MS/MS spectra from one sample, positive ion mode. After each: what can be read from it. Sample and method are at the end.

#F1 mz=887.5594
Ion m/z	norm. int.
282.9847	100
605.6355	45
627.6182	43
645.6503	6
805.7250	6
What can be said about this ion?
Tentative composition C45H85NaO13P+. A better scan would help confirm this. (p = 0.70). tR 3171 s.

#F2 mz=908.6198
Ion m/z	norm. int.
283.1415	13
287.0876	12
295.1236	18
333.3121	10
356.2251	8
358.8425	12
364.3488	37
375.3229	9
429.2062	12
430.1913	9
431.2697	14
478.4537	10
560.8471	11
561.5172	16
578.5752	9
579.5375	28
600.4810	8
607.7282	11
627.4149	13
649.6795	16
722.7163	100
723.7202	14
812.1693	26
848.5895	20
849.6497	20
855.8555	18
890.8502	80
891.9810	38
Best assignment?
Tentative composition C47H91NO13P+. Much of the strong signal is not assigned to this ion. tR 3198 s.

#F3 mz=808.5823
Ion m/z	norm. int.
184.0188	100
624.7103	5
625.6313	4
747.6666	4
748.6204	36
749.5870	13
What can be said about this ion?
Tentative composition C46H83NO8P+. Much of the strong signal is not assigned to this ion. tR 3251 s.

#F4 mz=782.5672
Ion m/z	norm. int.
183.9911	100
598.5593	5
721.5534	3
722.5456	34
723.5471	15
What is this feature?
Lipid PC 36:4 (C44H80NO8P, [M+H]+); chains and positions are not fixed. A better scan would help confirm this. (p = 0.90). tR 3201 s.
Peak formulas, by exact mass: 183.9911 C7H5O4P+• | 722.5456 C42H77NO6P+ (loss of C2H4O2)

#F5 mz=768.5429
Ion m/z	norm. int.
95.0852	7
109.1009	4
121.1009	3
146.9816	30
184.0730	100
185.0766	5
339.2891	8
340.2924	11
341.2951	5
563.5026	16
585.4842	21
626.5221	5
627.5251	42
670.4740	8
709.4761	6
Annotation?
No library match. No formula scored well. Neutral losses: C2H8NO4P to 627.5251. Fragments with one fitting formula: 95.0852 C7H11+. tR 3233 s.

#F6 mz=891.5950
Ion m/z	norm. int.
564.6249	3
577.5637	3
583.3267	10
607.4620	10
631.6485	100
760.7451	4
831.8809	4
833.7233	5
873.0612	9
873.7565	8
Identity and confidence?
Tentative composition C47H88O13P+. A better scan would help confirm this. Much of the strong signal is not assigned to this ion. tR 3205 s.

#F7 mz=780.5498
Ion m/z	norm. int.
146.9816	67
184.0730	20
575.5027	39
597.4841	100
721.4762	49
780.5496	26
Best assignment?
Ion C42H80NNaO8P+, likely [M+Na]+ of C42H80NO8P; structure open. (p = 0.83). tR 3176 s.
Peak formulas, by exact mass: 146.9816 C2H5NaO4P+ | 575.5027 C37H67O4+ | 721.4762 C39H71NaO8P+ (loss of C3H9N) | 780.5496 C42H80NNaO8P+ (precursor)

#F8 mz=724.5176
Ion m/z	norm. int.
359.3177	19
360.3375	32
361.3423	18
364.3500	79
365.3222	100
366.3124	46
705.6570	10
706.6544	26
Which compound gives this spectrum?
Tentative composition C41H73NO7P+. The selected precursor is its M+2 isotope peak. tR 3192 s.

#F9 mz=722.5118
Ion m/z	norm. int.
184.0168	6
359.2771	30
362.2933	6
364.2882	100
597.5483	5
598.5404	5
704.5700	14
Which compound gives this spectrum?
Composition C41H73NO7P+; not identified further. Likely class: Glycerophospholipids. A better scan would help confirm this. (p = 0.96). tR 3185 s.

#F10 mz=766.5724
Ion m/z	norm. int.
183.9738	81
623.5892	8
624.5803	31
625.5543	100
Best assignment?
A weak lead: PC 36:3, C44H82NO8P, [M+H-H2O]+. A better scan would help confirm this. (p = 0.67). tR 3173 s.
Peak formulas, by exact mass: 624.5803 C43H76O2+• | 625.5543 C42H73O3+

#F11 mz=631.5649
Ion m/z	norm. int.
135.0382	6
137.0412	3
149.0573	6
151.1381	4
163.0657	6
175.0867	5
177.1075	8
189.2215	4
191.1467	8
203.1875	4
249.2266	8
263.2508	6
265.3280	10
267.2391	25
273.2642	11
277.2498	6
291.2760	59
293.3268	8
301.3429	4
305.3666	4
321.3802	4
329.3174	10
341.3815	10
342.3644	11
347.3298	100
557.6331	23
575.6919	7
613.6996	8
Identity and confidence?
Tentative composition C41H75O4+. tR 3190 s.

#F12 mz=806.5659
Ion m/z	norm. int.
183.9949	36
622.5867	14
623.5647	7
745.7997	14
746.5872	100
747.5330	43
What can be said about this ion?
Tentative composition C46H81NO8P+. A better scan would help confirm this. tR 3187 s.

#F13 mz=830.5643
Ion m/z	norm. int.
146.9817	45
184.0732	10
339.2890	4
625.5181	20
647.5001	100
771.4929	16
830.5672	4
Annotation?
Ion C46H82NNaO8P+, likely [M+Na]+ of C46H82NO8P; structure open. (p = 0.78). tR 3205 s.
Peak formulas, by exact mass: 146.9817 C2H5NaO4P+ | 771.4929 C43H73NaO8P+ (loss of C3H9N) | 830.5672 C46H82NNaO8P+ (precursor)

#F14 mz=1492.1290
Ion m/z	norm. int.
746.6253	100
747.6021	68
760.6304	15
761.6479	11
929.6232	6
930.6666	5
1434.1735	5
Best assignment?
Tentative composition C82H161N2O16P2+. Another ion of the same compound would help confirm this. Much of the strong signal is not assigned to this ion. tR 3247 s.

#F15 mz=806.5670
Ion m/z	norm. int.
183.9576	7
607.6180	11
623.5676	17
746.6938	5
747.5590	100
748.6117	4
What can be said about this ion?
Tentative composition C46H81NO8P+. tR 3247 s.

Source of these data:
Organism or sample type: Homo sapiens
Instrument: LTQ Orbitrap Velos
Method: lipidomics, positive mode
Material: Calu-3 2B4 cells
Time: 0 hours
Treatment: icMERS-CoV infection
Title: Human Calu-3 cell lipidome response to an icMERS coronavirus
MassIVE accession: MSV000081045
